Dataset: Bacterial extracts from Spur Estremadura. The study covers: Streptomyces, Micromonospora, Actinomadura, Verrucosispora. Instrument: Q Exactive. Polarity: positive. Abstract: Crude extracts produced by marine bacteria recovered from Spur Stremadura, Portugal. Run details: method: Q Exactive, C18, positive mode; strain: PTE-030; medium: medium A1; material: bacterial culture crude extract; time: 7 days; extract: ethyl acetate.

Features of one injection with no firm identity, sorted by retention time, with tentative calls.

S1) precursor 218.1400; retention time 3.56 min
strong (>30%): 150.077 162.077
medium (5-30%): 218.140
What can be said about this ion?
Tentatively 9-methyl-N-(3-methylbut-2-enyl)purin-6-amine, CC(C)=CCNc1ncnc2c1ncn2C (C11H15N5, [M+H]+).
Peak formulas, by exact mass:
- 150.077 = C6H8N5+ loss of C5H8
- 162.077 = C7H8N5+ loss of C4H8
- 218.140 = C11H16N5+ (precursor)
Chance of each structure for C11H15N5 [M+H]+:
- 9-methyl-N-(3-methylbut-2-enyl)purin-6-amine, CC(C)=CCNc1ncnc2c1ncn2C: 0.51
- CC(C)=CCNc1ncnc2c1cnn2C: 0.07
- 7-methyl-N-(3-methylbut-2-enyl)purin-6-amine, CC(C)=CCNc1ncnc2ncn(C)c12: 0.07
- none of these: 0.35

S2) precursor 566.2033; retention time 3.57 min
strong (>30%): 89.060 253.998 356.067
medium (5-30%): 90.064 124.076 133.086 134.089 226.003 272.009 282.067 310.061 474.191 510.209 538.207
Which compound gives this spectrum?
Losses from the precursor: CO to 538.207. By mass alone: 124.076 C7H10NO+, 89.060 C4H9O2+. Commonly read as 89.060 (polyethylene glycol unit), though other structures fit.

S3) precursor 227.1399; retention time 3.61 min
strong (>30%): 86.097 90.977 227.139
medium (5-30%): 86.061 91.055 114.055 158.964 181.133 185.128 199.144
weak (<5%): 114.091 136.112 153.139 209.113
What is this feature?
[M+H]+ of C11H18N2O3; a weak lead is cyclo(L-Leu-L-4-Hyp), CC(C)CC1NC(=O)C2CC(O)CN2C1=O or something close to it. Class: Carboxylic acids and derivatives.
Peak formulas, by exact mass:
- 86.061 = C4H8NO+
- 86.097 = C5H12N+
- 91.055 = C7H7+
- 114.055 = C5H8NO2+
- 114.091 = C6H12NO+
- 136.112 = C9H14N+ loss of C2H5NO3
- 153.139 = C9H17N2+ loss of C2H2O3
- 181.133 = C10H17N2O+ loss of CH2O2
- 185.128 = C9H17N2O2+ loss of C2H2O
- 199.144 = C10H19N2O2+ loss of CO
- 227.139 = C11H19N2O3+ (precursor)
Chance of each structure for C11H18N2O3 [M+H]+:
- cyclo(L-Leu-L-4-Hyp), CC(C)CC1NC(=O)C2CC(O)CN2C1=O: 0.09
- CCC(C)C1NC(=O)C2CC(O)CN2C1=O: 0.03
- none of these: 0.88

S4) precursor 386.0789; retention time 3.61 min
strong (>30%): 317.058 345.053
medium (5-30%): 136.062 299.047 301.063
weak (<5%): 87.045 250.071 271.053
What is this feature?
Tentative formulas, best first: C20H17ClNO5+, score 0.09.

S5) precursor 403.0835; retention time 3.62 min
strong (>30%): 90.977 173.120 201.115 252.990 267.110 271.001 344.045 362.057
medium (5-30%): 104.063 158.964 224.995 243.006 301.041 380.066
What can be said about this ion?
Tentative formulas, best first: C14H20N4O6PS+, score 0.13.

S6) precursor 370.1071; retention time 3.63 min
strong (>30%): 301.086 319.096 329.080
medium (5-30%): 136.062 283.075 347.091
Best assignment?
Unknown.

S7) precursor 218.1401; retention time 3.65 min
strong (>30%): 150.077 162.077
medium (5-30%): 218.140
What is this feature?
Tentatively 9-methyl-N-(3-methylbut-2-enyl)purin-6-amine, CC(C)=CCNc1ncnc2c1ncn2C (C11H15N5, [M+H]+).
Peak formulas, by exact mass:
- 150.077 = C6H8N5+ loss of C5H8
- 162.077 = C7H8N5+ loss of C4H8
- 218.140 = C11H16N5+ (precursor)
Chance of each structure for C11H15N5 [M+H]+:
- 9-methyl-N-(3-methylbut-2-enyl)purin-6-amine, CC(C)=CCNc1ncnc2c1ncn2C: 0.51
- CC(C)=CCNc1ncnc2c1cnn2C: 0.07
- 7-methyl-N-(3-methylbut-2-enyl)purin-6-amine, CC(C)=CCNc1ncnc2ncn(C)c12: 0.07
- none of these: 0.35

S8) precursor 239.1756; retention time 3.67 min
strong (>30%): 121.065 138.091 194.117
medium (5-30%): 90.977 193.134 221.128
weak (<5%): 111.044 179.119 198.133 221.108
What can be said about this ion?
Likely formula C13H19NO2 ([M+NH4]+, ion C13H23N2O2+). Class: Phenols.
Peak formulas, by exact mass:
- 111.044 = C6H7O2+
- 121.065 = C8H9O+
- 138.091 = C8H12NO+
- 179.119 = C10H15N2O+ loss of C3H8O
- 193.134 = C11H17N2O+ loss of C2H6O
- 194.117 = C11H16NO2+ loss of C2H7N
Chance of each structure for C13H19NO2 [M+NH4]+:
- CCC(C)C(=O)NCCc1ccc(O)cc1: 0.13
- C5:0 Tyramine, CCCCC(=O)NCCc1ccc(O)cc1: 0.08
- N-[2-(4-hydroxyphenyl)ethyl]-3-methylbutanamide, CC(C)CC(=O)NCCc1ccc(O)cc1: 0.06
- none of these: 0.73

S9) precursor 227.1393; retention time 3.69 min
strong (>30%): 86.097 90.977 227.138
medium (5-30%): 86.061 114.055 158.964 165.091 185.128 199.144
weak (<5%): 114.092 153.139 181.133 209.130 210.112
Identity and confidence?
Likely formula C11H18N2O3 ([M+H]+, ion C11H19N2O3+). Class: Carboxylic acids and derivatives.
Peak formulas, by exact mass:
- 86.061 = C4H8NO+
- 86.097 = C5H12N+
- 114.055 = C5H8NO2+
- 114.092 = C6H12NO+
- 153.139 = C9H17N2+ loss of C2H2O3
- 165.091 = C10H13O2+ loss of CH6N2O
- 181.133 = C10H17N2O+ loss of CH2O2
- 185.128 = C9H17N2O2+ loss of C2H2O
- 199.144 = C10H19N2O2+ loss of CO
- 210.112 = C11H16NO3+ loss of NH3
- 227.138 = C11H19N2O3+ (precursor)
Chance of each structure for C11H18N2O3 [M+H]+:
- cyclo(L-Leu-L-4-Hyp), CC(C)CC1NC(=O)C2CC(O)CN2C1=O: 0.09
- CCC(C)C1NC(=O)C2CC(O)CN2C1=O: 0.08
- CC(C)CC1NC(=O)C2C(O)CCN2C1=O: 0.07
- CC(C)CC1N=C(O)C2CCC(O)N2C1=O: 0.03
- none of these: 0.73

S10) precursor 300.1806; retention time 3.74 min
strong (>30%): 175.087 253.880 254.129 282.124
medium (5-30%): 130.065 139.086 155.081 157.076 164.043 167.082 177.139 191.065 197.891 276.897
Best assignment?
Best ion formula, uncertain: C15H26NO5+. This scan alone may not settle the call. Some main peaks are unassigned, so the spectrum may be mixed.

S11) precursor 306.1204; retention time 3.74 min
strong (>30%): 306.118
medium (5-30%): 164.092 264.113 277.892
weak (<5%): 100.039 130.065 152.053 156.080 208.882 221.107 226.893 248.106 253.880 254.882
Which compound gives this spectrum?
By mass alone: 156.080 C11H10N+, 130.065 C9H8N+, 100.039 C4H6NO2+. Commonly read as 130.065 (indole methylene), though other structures fit.

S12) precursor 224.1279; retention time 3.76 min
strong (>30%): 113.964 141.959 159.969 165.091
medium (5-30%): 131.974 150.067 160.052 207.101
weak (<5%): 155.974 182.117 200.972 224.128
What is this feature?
Composition C12H18NO3+; not identified further. Some main peaks are unassigned, so the spectrum may be mixed.

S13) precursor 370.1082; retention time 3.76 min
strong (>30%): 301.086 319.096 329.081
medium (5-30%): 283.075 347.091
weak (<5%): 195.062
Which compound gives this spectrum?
Tentative formulas, best first: C23H16NO4+, score 0.77; C15H20N3O6S+, score 0.17. Under C23H16NO4+: assigned ions: 329.081 C21H13O4+, 301.086 C20H13O3+, 283.075 C20H11O2+.

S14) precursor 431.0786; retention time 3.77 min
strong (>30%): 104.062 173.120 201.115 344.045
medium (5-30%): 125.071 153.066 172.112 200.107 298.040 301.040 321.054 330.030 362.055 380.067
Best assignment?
By mass alone: 172.112 C12H14N+, 125.071 C6H9N2O+.

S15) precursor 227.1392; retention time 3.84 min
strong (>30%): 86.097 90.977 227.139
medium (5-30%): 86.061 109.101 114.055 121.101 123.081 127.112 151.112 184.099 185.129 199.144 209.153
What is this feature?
[M+H]+ of C11H18N2O3; a weak lead is cyclo(L-Leu-L-4-Hyp), CC(C)CC1NC(=O)C2CC(O)CN2C1=O or something close to it. Class: Carboxylic acids and derivatives.
Peak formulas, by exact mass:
- 86.061 = C4H8NO+
- 86.097 = C5H12N+
- 109.101 = C8H13+
- 114.055 = C5H8NO2+
- 121.101 = C9H13+
- 123.081 = C8H11O+
- 127.112 = C8H15O+
- 151.112 = C10H15O+ loss of CH4N2O2
- 185.129 = C9H17N2O2+ loss of C2H2O
- 199.144 = C10H19N2O2+ loss of CO
- 227.139 = C11H19N2O3+ (precursor)

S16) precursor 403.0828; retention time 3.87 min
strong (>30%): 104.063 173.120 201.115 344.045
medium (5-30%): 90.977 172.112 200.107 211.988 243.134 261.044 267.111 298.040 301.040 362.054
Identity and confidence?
By mass alone: 172.112 C12H14N+. Tentative formulas, best first: C14H20N4O6PS+, score 0.19.

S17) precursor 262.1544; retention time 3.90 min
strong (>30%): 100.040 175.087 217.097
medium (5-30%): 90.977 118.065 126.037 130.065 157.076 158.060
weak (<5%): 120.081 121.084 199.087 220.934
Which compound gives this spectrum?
Losses from the precursor: C2H7N to 217.097. By mass alone: 157.076 C10H9N2+, 130.065 C9H8N+, 118.065 C8H8N+, 100.040 C4H6NO2+. Tentative formulas, best first: C14H20N3O2+, score 0.26.

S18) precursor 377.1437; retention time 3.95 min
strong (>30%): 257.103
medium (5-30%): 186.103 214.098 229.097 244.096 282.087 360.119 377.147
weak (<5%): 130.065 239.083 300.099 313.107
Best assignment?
Likely Riboflavin, Cc1cc2nc3c(=O)[nH]c(=O)nc-3n(CC(O)C(O)C(O)CO)c2cc1C (C17H20N4O6, [M+H]+). Class: Pteridines and derivatives.
Peak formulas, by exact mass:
- 130.065 = C9H8N+
- 186.103 = C11H12N3+
- 214.098 = C12H12N3O+
- 229.097 = C13H13N2O2+
- 282.087 = C15H12N3O3+ loss of C2H9NO3
- 300.099 = C15H14N3O4+ loss of C2H7NO2
- 360.119 = C17H18N3O6+ loss of NH3
- 377.147 = C17H21N4O6+ (precursor)
Chance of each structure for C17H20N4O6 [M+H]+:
- Riboflavin, Cc1cc2nc3c(=O)[nH]c(=O)nc-3n(CC(O)C(O)C(O)CO)c2cc1C: 0.81
- none of these: 0.19

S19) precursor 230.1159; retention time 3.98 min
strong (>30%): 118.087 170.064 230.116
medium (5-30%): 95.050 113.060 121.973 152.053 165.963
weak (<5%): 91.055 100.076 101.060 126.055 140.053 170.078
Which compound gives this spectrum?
Likely formula C12H17NO2 ([M+Na]+, ion C12H17NNaO2+). Another ion of the same compound would help confirm this.
Peak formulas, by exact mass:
- 91.055 = C7H7+
- 95.050 = C6H7O+
- 100.076 = C5H10NO+
- 101.060 = C5H9O2+
- 113.060 = C6H9O2+
- 118.087 = C5H12NO2+
- 126.055 = C6H8NO2+
- 230.116 = C12H17NNaO2+ (precursor)

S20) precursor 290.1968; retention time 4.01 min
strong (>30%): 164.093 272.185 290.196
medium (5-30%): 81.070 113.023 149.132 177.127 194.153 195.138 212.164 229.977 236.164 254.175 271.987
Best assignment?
Losses from the precursor: 2 H2O to 254.175. By mass alone: 81.070 C6H9+.

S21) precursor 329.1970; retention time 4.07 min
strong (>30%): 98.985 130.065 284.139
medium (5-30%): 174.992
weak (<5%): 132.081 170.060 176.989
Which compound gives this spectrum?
Losses from the precursor: C2H7N to 284.139. By mass alone: 130.065 C9H8N+. Commonly read as 130.065 (indole methylene), though other structures fit.

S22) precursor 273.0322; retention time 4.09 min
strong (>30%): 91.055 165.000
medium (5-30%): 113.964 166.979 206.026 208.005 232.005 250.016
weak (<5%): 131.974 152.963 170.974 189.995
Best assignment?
Probably not a sample metabolite as such: iron adduct ion, FeC12H13N2O2+.

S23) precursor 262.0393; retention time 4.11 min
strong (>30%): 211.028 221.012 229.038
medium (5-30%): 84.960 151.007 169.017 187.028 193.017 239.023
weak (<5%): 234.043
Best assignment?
Reads as metal adduct ion.

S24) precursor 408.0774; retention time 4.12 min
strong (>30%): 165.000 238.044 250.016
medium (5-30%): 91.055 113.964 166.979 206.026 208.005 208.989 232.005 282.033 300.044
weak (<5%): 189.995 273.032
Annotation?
Probably not a sample metabolite as such: iron adduct ion, FeC14H26NO7S+.

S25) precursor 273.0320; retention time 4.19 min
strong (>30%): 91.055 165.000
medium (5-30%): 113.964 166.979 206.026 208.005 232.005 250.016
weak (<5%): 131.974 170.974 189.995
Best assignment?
Probably not a sample metabolite as such: iron adduct ion, FeC12H13N2O2+.

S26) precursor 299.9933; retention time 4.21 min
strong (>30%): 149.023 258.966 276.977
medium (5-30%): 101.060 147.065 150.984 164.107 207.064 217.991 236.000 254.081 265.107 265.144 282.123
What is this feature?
Unassigned.

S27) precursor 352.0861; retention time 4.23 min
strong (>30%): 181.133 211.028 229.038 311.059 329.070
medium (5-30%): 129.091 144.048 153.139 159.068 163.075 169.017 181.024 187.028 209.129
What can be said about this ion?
By mass alone: 129.091 C7H13O2+.

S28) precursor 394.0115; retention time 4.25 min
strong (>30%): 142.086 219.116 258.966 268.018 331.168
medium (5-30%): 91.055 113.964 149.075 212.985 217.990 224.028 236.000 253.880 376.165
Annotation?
By mass alone: 142.086 C7H12NO2+, 91.055 C7H7+. Commonly read as 91.055 (benzyl or tropylium), though other structures fit.

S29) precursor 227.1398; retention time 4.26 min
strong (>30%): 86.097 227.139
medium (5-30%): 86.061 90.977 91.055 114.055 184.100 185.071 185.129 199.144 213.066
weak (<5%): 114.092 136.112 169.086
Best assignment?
[M+H]+ of C11H18N2O3; a weak lead is cyclo(L-Leu-L-4-Hyp), CC(C)CC1NC(=O)C2CC(O)CN2C1=O or something close to it. Class: Carboxylic acids and derivatives.
Peak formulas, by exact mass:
- 86.061 = C4H8NO+
- 86.097 = C5H12N+
- 91.055 = C7H7+
- 114.055 = C5H8NO2+
- 114.092 = C6H12NO+
- 136.112 = C9H14N+ loss of C2H5NO3
- 169.086 = C9H13O3+ loss of C2H6N2
- 185.129 = C9H17N2O2+ loss of C2H2O
- 199.144 = C10H19N2O2+ loss of CO
- 227.139 = C11H19N2O3+ (precursor)
Chance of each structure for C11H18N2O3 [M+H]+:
- cyclo(L-Leu-L-4-Hyp), CC(C)CC1NC(=O)C2CC(O)CN2C1=O: 0.09
- CCC(C)C1NC(=O)C2CC(O)CN2C1=O: 0.03
- none of these: 0.88
